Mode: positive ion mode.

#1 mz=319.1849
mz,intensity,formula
56.0500,37,C3H6N+
56.0626,11,
83.0494,31,C5H7O+
83.0856,10,C6H11+
84.0446,100,C4H6NO+
86.0601,34,C4H8NO+
107.0853,25,C8H11+
122.1088,39,
123.1163,66,C9H15+
125.0957,53,C8H13O+
Which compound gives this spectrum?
C14H27N2O6+; most likely C14H23NO6 as [M+NH4]+. No structure assigned. This ion alone may not settle the call. Estimated probability 0.81. tR 1089 s.

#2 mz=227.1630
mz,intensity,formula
69.0703,53,C5H9+
71.0494,47,C4H7O+
81.0701,61,C6H9+
83.0857,100,C6H11+
95.0856,61,C7H11+
97.1012,68,C7H13+
107.0854,79,C8H11+
121.1008,77,C9H13+
163.1474,86,C12H19+
209.1517,81,
Best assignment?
Tentatively Brassylic acid, O=C(O)CCCCCCCCCCCC(=O)O or a related isomer (C13H24O4, [M+H-H2O]+). Estimated probability 0.64. tR 960 s.
Chance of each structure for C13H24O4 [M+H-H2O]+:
Brassylic acid, O=C(O)CCCCCCCCCCCC(=O)O (0.64)
not listed (0.36)

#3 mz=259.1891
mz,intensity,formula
81.0699,13,C6H9+
95.0855,31,C7H11+
97.1014,10,C7H13+
109.1009,14,C8H13+
121.1010,25,C9H13+
135.1162,10,C10H15+
177.1627,54,C13H21+
195.1737,26,C13H23O+
213.2399,100,
259.1893,20,C14H27O4+ (precursor)
What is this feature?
Composition C14H27O4+; not identified further. Estimated probability 1.00. tR 1018 s.

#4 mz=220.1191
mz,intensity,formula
67.9266,4,
137.0815,16,C6H9N4+
178.1081,13,C8H12N5+
179.0920,100,C8H11N4O+
184.9913,3,
186.1287,3,
197.1016,4,
205.1580,41,
220.1181,20,C10H14N5O+ (precursor)
Identity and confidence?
Tentative composition C10H14N5O+. Estimated probability 0.64. tR 1160 s.

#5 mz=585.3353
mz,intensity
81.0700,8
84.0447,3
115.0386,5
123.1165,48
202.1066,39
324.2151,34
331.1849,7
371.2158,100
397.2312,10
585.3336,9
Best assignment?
Low-mass fragments fit 123.1165 C9H15+, 115.0386 C5H7O3+, 81.0700 C6H9+. Tentative formulas, best first: C29H49N2O10+ 0.47. tR 950 s.

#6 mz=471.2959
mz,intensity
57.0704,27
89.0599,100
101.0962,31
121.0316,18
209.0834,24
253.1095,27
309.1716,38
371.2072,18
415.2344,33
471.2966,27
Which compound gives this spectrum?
Mass differences fit C4H8 to 415.2344. Low-mass fragments fit 101.0962 C6H13O+, 89.0599 C4H9O2+, 57.0704 C4H9+. tR 946 s.

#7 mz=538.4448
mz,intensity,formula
67.9296,9,
76.0396,100,C2H6NO2+
81.0701,7,C6H9+
104.0705,63,C4H10NO2+
109.1014,10,C8H13+
121.1008,8,C9H13+
219.2115,7,
237.2208,22,C16H29O+
276.8583,6,
312.2516,11,C18H34NO3+
Annotation?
Tentative composition C32H60NO5+. Estimated probability 0.60. tR 1119 s.
Chance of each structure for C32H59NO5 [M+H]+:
2-[9-[(Z)-tridec-9-enoyl]oxyheptadecanoylamino]acetic acid, CCCC=CCCCCCCCC(=O)OC(CCCCCCCC)CCCCCCCC(=O)NCC(=O)O (0.05)
2-[8-[(Z)-tetradec-9-enoyl]oxyhexadecanoylamino]acetic acid, CCCCC=CCCCCCCCC(=O)OC(CCCCCCCC)CCCCCCC(=O)NCC(=O)O (0.04)
2-[7-[(Z)-icos-11-enoyl]oxydecanoylamino]acetic acid, CCCCCCCCC=CCCCCCCCCCC(=O)OC(CCC)CCCCCC(=O)NCC(=O)O (0.04)
not listed (0.87)

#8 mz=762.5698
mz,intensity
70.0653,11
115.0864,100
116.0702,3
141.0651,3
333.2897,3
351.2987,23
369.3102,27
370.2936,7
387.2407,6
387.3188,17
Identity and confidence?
Low-mass fragments fit 115.0864 C5H11N2O+, 70.0653 C4H8N+. tR 1032 s.

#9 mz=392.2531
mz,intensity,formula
57.0704,51,C4H9+
149.0230,6,C8H5O3+
207.1114,13,
224.1384,5,C11H18N3O2+
291.1694,2,
292.2006,34,C16H26N3O2+
293.2022,5,
308.1951,100,C16H26N3O3+
374.2417,47,C21H32N3O3+
392.2538,7,C21H34N3O4+ (precursor)
Best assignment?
C21H34N3O4+; most likely C21H33N3O4 as [M+H]+. No structure assigned. Estimated probability 0.74. tR 1035 s.
Chance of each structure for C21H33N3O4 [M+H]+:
CC(C)(C)C(=O)Nc1cc(NC(=O)C(C)(C)C)c(O)c(NC(=O)C(C)(C)C)c1 (in silico) (0.19)
not listed (0.81)

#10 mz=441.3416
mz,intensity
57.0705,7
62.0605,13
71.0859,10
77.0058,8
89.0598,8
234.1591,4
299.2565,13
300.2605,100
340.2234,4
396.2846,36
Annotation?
Mass differences fit C2H7N to 396.2846. Low-mass fragments fit 89.0598 C4H9O2+, 71.0859 C5H11+, 62.0605 C2H8NO+, 57.0705 C4H9+. tR 1101 s.

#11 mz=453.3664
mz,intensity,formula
209.2004,5,C13H25N2+
210.1844,100,C13H24NO+
226.1803,6,C13H24NO2+
227.2108,33,C13H27N2O+
417.3476,7,C26H45N2O2+
418.3317,8,C26H44NO3+
What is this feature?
Tentative composition C26H49N2O4+. Estimated probability 0.85. tR 1010 s.

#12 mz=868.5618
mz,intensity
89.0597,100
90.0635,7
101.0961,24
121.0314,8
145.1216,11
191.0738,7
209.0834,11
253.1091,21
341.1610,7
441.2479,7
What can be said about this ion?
Low-mass fragments fit 101.0961 C6H13O+, 89.0597 C4H9O2+. tR 942 s.

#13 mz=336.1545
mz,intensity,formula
67.9276,3,
123.1166,13,C9H15+
124.1118,28,C8H14N+
136.0518,100,C5H11ClNO+
162.0678,3,
242.1382,9,C12H20NO4+
336.1557,10,C15H27ClNO5+ (precursor)
Which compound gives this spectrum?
Tentative composition C15H27ClNO5+. Estimated probability 0.50. tR 1042 s.
Chance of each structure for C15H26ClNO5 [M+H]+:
CC1(C)CC(OC(=O)CCC(=O)O)CC(C)(C)N1OCCCl (in silico) (0.15)
not listed (0.85)

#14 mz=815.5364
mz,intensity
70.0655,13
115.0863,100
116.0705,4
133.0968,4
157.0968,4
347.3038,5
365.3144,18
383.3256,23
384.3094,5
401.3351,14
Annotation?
Low-mass fragments fit 115.0863 C5H11N2O+, 70.0655 C4H8N+. tR 1065 s.

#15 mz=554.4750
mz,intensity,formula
66.8799,14,
76.0396,100,C2H6NO2+
81.0701,5,C6H9+
83.0859,11,C6H11+
97.1012,9,C7H13+
121.1008,5,C9H13+
135.1166,13,C10H15+
219.2100,12,C16H27+
237.2201,25,C16H29O+
312.2523,32,C18H34NO3+
Best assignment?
Tentatively CC(C)CCCCCCCCCCCC(=O)OC(CCCCCCCCCCC(C)C)CC(=O)NCC(=O)O or a related isomer (C33H63NO5, [M+H]+). Likely class: Carboxylic acids and derivatives. Estimated probability 0.52. tR 1082 s.
Chance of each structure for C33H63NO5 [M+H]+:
CC(C)CCCCCCCCCCCC(=O)OC(CCCCCCCCCCC(C)C)CC(=O)NCC(=O)O (0.08)
Topostin B-553, CCCCCCCCCCCCCC(CC(=O)NCC(=O)O)OC(=O)CCCCCCCCCCCC(C)C (0.08)
not listed (0.84)

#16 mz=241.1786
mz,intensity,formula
81.0701,21,C6H9+
95.0857,20,C7H11+
109.1013,8,C8H13+
121.1009,35,C9H13+
131.0851,17,C10H11+
145.1007,20,C11H13+
147.1163,45,C11H15+
187.1475,66,C14H19+
205.1575,32,C14H21O+
223.1684,100,C14H23O2+
What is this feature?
A weak lead: FA 14:2;O, C14H24O3, [M+H]+. Estimated probability 0.50. tR 1010 s.

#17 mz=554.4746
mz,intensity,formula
69.0701,5,C5H9+
71.0860,5,C5H11+
76.0396,100,C2H6NO2+
83.0858,5,C6H11+
97.1011,7,C7H13+
121.1011,13,C9H13+
135.1164,5,C10H15+
219.2101,16,C16H27+
237.2206,22,C16H29O+
312.2513,36,
Best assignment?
Tentatively CC(C)CCCCCCCCCCCC(=O)OC(CCCCCCCCCCC(C)C)CC(=O)NCC(=O)O or a related isomer (C33H63NO5, [M+H]+). Estimated probability 0.52. tR 1028 s.
Chance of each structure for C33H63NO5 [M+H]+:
CC(C)CCCCCCCCCCCC(=O)OC(CCCCCCCCCCC(C)C)CC(=O)NCC(=O)O (0.08)
Topostin B-553, CCCCCCCCCCCCCC(CC(=O)NCC(=O)O)OC(=O)CCCCCCCCCCCC(C)C (0.08)
not listed (0.84)

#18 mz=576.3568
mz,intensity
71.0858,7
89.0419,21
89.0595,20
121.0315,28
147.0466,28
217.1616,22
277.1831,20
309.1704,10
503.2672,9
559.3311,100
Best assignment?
Mass differences fit NH3 to 559.3311. Low-mass fragments fit 89.0595 C4H9O2+, 71.0858 C5H11+. tR 1066 s.

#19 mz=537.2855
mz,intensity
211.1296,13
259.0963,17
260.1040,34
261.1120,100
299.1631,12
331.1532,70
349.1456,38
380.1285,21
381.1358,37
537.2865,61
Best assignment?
No annotation. tR 1068 s.

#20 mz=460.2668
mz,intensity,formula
67.9258,2,
74.0967,4,C4H12N+
107.0853,2,
119.0853,100,C9H11+
135.0800,59,C9H11O+
147.0653,3,
417.1992,19,
Identity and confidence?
Tentative composition C26H38NO6+. A better scan would help confirm this. Estimated probability 0.69. tR 1053 s.

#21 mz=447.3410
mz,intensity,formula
84.0445,6,C4H6NO+
96.0444,100,C5H6NO+
113.0708,28,C5H9N2O+
126.0547,22,C6H8NO2+
137.0701,12,C7H9N2O+
139.0497,3,
144.0647,10,C6H10NO3+
268.2622,8,C17H34NO+
363.2971,4,
381.3094,56,C22H41N2O3+
What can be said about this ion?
Tentative composition C23H47N2O6+. Estimated probability 0.51. tR 1022 s.

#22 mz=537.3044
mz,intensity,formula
111.0408,3,
155.0667,4,
183.0989,3,
271.1505,3,
299.1797,3,
304.3282,3,
343.2077,100,C16H32NaO6+
392.1833,31,
393.1899,62,C16H34NaO7S+
537.3049,78,C24H50NaO9S+ (precursor)
What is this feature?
Tentative composition C24H50NaO9S+. This ion alone may not settle the call. Estimated probability 0.79. tR 935 s.

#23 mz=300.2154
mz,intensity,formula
57.0118,4,
67.9519,4,
74.0967,100,C4H12N+
75.8970,4,
89.0597,4,
197.1887,10,
Annotation?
C16H30NO4+; most likely C16H29NO4 as [M+H]+. No structure assigned. Estimated probability 0.78. tR 958 s.

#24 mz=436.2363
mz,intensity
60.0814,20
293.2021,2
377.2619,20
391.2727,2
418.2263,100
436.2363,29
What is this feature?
Mass differences fit H2O to 418.2263. Tentative formulas, best first: C29H30N3O+ 0.76. If right, neutral C29H29N3O, [M+H]+. Under C29H30N3O+: fragment formulas: 418.2263 C29H28N3+, 60.0814 C3H10N+. tR 1032 s.

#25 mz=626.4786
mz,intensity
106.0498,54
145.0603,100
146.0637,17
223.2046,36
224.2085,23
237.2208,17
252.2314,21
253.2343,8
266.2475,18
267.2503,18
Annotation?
C35H65N2O7+; most likely C35H64N2O7 as [M+H]+. No structure assigned. Likely class: Carboxylic acids and derivatives. What was isolated is the M+1 isotope of that ion. Estimated probability 0.92. tR 1115 s.

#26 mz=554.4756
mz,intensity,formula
76.0396,100,C2H6NO2+
83.0858,6,C6H11+
97.1012,6,C7H13+
121.1008,11,C9H13+
123.1163,4,
135.1166,6,C10H15+
149.1322,5,C11H17+
219.2101,12,C16H27+
237.2209,23,C16H29O+
312.2527,35,C18H34NO3+
Annotation?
Tentatively CC(C)CCCCCCCCCCCC(=O)OC(CCCCCCCCCCC(C)C)CC(=O)NCC(=O)O or a related isomer (C33H63NO5, [M+H]+). Likely class: Carboxylic acids and derivatives. Estimated probability 0.52. tR 1156 s.
Chance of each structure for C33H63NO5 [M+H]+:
Topostin B-553, CCCCCCCCCCCCCC(CC(=O)NCC(=O)O)OC(=O)CCCCCCCCCCCC(C)C (0.15)
CC(C)CCCCCCCCCCCC(=O)OC(CCCCCCCCCCC(C)C)CC(=O)NCC(=O)O (0.12)
not listed (0.73)

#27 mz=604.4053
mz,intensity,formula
57.0704,19,C4H9+
83.0858,14,C6H11+
89.0598,100,C4H9O2+
101.0960,30,C6H13O+
121.0316,14,C4H9O2S+
145.1216,21,C8H17O2+
209.0836,19,C8H17O4S+
353.1985,32,
397.2252,15,
559.3485,32,C26H55O10S+
Identity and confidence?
Tentative composition C28H62NO10S+. This spectrum alone may not be enough to confirm it. Estimated probability 0.62. tR 946 s.
Chance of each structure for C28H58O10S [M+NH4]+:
CCCCCCCCCCCCCCCCOCCOCCOCCOCCOCCOCCOS(=O)(=O)O (0.36)
not listed (0.64)

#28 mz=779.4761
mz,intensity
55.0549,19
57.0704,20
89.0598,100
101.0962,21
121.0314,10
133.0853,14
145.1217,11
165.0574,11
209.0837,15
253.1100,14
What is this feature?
Low-mass fragments fit 101.0962 C6H13O+, 89.0598 C4H9O2+, 57.0704 C4H9+, 55.0549 C4H7+. tR 942 s.

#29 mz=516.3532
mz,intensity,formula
57.0704,19,C4H9+
89.0598,100,C4H9O2+
101.0960,23,C6H13O+
145.1218,20,C8H17O2+
253.1092,23,
309.1714,44,
353.1979,36,
371.2073,22,
415.2347,43,C18H39O8S+
471.2971,92,C22H47O8S+
What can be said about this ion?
C24H54NO8S+; most likely C24H50O8S as [M+NH4]+. No structure assigned. Estimated probability 0.72. tR 946 s.

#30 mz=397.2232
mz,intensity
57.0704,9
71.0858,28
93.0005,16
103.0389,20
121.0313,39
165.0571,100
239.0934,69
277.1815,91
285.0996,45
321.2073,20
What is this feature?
Low-mass fragments fit 103.0389 C4H7O3+, 71.0858 C5H11+, 57.0704 C4H9+. Tentative formulas, best first: C20H34N2O4P+ 0.24; C21H34ClN2O3+ 0.10. tR 933 s.

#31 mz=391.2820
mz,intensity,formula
57.0704,19,C4H9+
67.9251,7,
71.0859,25,C5H11+
145.1005,25,C11H13+
149.0227,99,C8H5O3+
201.1633,7,C15H21+
309.2563,100,C23H33+
319.2387,8,
337.2504,27,
355.2610,56,
Which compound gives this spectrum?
Likely 12-Ketolithocholic acid, CC(CCC(=O)O)C1CCC2C3CCC4CC(O)CCC4(C)C3CC(=O)C12C or a close isomer (C24H38O4, [M+H]+). Likely class: Steroids and steroid derivatives. Estimated probability 0.74. tR 1045 s.
Chance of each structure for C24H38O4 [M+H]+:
12-Ketolithocholic acid, CC(CCC(=O)O)C1CCC2C3CCC4CC(O)CCC4(C)C3CC(=O)C12C (0.28)
3beta-Hydroxy-11-oxo-5beta-cholan-24-oic Acid, CC(CCC(=O)O)C1CCC2C3CCC4CC(O)CCC4(C)C3C(=O)CC12C (0.12)
3alpha,7beta-Dihydroxy-5beta-chol-22-en-24-oic Acid, CC(C=CC(=O)O)C1CCC2C3C(O)CC4CC(O)CCC4(C)C3CCC12C (0.06)
7beta-Hydroxy-12-oxo-5beta-cholan-24-oic Acid, CC(CCC(=O)O)C1CCC2C3C(O)CC4CCCCC4(C)C3CC(=O)C12C (0.05)
not listed (0.49)

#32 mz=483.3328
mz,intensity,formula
57.0704,84,C4H9+
71.0859,89,C5H11+
77.0058,83,C2H5OS+
89.0598,100,
101.0961,23,C6H13O+
121.0317,67,C4H9O2S+
133.0854,24,
233.1557,63,C12H25O2S+
277.1821,32,C14H29O3S+
295.1898,22,
Best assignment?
Tentative composition C24H51O7S+. Estimated probability 0.63. tR 1080 s.

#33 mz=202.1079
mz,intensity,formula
59.9311,3,
67.9180,3,
68.0510,3,
130.0080,3,
149.0105,3,
161.0816,100,C8H9N4+
179.0919,32,
202.1076,25,C10H12N5+ (precursor)
Identity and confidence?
Tentative composition C10H12N5+. Estimated probability 0.83. tR 1033 s.

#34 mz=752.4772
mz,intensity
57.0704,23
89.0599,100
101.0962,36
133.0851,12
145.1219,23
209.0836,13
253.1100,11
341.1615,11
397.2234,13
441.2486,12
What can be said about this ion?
Low-mass fragments fit 145.1219 C8H17O2+, 101.0962 C6H13O+, 89.0599 C4H9O2+, 57.0704 C4H9+. tR 945 s.

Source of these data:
Species: Lentibacter algarum
Mass spectrometer: Q Exactive Plus
Preparation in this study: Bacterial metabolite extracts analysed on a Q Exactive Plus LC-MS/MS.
Material: bacterial metabolite extract
Setting: Wadden Sea isolate
Project: microbeMASST submission MPI Bremen
Repository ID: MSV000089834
